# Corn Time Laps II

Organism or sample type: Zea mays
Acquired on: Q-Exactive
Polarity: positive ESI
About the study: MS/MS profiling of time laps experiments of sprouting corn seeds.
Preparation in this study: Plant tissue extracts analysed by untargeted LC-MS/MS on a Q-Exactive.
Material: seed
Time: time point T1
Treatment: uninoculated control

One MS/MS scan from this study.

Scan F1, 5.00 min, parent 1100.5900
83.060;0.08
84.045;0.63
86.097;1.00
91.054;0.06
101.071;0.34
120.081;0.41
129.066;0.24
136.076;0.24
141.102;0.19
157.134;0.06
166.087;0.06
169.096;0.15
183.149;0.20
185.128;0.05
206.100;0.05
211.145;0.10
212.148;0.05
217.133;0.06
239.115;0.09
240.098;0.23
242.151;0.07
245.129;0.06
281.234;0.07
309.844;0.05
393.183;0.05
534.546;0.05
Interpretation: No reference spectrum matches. Formula: undetermined. Low-mass fragments fit 157.134 C8H17N2O+, 129.066 C5H9N2O2+, 120.081 C8H10N+, 101.071 C4H9N2O+, 91.054 C7H7+, 86.097 C5H12N+, 84.045 C4H6NO+, 83.060 C4H7N2+.
